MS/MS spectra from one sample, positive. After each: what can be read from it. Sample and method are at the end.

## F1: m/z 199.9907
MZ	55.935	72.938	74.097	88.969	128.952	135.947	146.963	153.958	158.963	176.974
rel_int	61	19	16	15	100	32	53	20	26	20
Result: Reads as inorganic or metal-containing ion. Confidence 0.80. It comes off at 229 s.

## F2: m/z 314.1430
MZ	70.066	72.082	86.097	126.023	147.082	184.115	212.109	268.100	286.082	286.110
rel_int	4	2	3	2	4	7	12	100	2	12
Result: Mass differences fit C2H4 to 286.110, C2H6O to 268.100. Tentative formulas, best first: C15H24NO4S+, score 0.65. If right, neutral C15H23NO4S, [M+H]+. Under C15H24NO4S+: assigned ions: 286.110 C13H20NO4S+, 268.100 C13H18NO3S+, 212.109 C11H18NOS+, 184.115 C10H18NS+. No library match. It comes off at 229 s.

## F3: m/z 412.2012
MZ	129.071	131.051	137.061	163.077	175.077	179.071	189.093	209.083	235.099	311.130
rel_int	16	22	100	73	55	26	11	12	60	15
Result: Ion C20H30NO8+, likely [M+NH4]+ of C20H26O8; structure open. A better scan would help confirm this. Confidence 0.80. It comes off at 230 s.
Annotated peaks: 311.130 C19H19O4+ | 235.099 C13H15O4+ | 179.071 C10H11O3+ | 137.061 C8H9O2+ | 131.051 C9H7O+ | 129.071 C10H9+

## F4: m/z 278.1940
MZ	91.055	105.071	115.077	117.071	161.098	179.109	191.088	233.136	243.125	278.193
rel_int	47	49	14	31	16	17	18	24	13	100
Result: Best ion formula, uncertain: C17H28NS+. Confidence 0.76. It comes off at 231 s.
Annotated peaks: 278.193 C17H28NS+ (precursor) | 233.136 C15H21S+ (C2H7N lost) | 191.088 C12H15S+ (C5H13N lost) | 117.071 C9H9+ | 105.071 C8H9+ | 91.055 C7H7+

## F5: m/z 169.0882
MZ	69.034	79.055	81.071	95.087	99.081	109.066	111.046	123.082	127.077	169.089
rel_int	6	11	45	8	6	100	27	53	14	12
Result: Mass differences fit C2H2O to 127.077, CH2O2 to 123.082, C2H4O2 to 109.066. Small ions: 123.082 C8H11O+, 111.046 C6H7O2+, 109.066 C7H9O+, 99.081 C6H11O+, 95.087 C7H11+, 81.071 C6H9+, 79.055 C6H7+. No confident formula. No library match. It comes off at 232 s.

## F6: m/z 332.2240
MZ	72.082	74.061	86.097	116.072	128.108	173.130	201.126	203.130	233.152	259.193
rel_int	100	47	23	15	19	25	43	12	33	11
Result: Small ions: 128.108 C7H14NO+, 116.072 C5H10NO2+, 86.097 C5H12N+, 74.061 C3H8NO+, 72.082 C4H10N+. No confident formula. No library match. It comes off at 232 s.

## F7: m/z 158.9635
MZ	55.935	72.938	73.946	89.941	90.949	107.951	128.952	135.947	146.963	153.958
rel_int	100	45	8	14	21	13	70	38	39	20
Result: Reads as inorganic or metal-containing ion. Confidence 0.80. It comes off at 232 s.

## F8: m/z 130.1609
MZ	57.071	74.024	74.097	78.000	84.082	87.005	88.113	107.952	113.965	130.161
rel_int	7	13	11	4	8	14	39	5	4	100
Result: Mass differences fit C3H6 to 88.113, C4H8 to 74.097. Small ions: 88.113 C5H14N+, 74.097 C4H12N+, 57.071 C4H9+. No confident formula. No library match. It comes off at 232 s.

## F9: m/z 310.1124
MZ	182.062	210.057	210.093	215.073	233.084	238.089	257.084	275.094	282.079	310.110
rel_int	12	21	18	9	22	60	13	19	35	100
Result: Probably not a sample metabolite as such: calcium adduct ion, CaC12H20N3O4+. Confidence 0.52. It comes off at 233 s.

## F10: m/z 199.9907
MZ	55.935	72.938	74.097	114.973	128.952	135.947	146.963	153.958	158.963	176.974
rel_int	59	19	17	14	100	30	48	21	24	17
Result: Reads as inorganic or metal-containing ion. Confidence 0.80. It comes off at 234 s.

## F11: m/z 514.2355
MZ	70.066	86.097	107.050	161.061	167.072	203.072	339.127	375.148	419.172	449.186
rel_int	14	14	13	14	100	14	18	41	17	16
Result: Small ions: 107.050 C7H7O+, 86.097 C5H12N+, 70.066 C4H8N+. No confident formula. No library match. It comes off at 234 s.

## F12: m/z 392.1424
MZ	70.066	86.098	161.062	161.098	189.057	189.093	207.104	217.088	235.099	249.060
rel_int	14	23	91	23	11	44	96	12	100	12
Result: Small ions: 86.098 C5H12N+, 70.066 C4H8N+. No confident formula. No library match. It comes off at 234 s.

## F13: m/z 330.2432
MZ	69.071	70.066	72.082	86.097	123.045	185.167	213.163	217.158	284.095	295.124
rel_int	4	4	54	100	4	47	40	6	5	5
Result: Small ions: 86.097 C5H12N+, 72.082 C4H10N+. No confident formula. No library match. It comes off at 235 s.

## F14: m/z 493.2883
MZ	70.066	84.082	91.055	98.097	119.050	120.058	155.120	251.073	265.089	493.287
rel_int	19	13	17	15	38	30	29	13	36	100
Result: Small ions: 98.097 C6H12N+, 91.055 C7H7+, 84.082 C5H10N+, 70.066 C4H8N+. Tentative formulas, best first: C30H38FN2O3+, score 0.10. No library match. It comes off at 235 s.

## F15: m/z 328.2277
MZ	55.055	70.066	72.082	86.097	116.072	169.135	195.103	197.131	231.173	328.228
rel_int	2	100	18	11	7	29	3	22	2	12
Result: Tentative formulas, best first: C21H30NO2+, score 0.82. If right, neutral C21H29NO2, [M+H]+. Under C21H30NO2+: fragment formulas: 197.131 C15H17+, 116.072 C5H10NO2+, 86.097 C5H12N+, 72.082 C4H10N+, 70.066 C4H8N+. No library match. It comes off at 236 s.

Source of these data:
Source: Mus musculus
Mass spectrometer: Q Exactive
Project: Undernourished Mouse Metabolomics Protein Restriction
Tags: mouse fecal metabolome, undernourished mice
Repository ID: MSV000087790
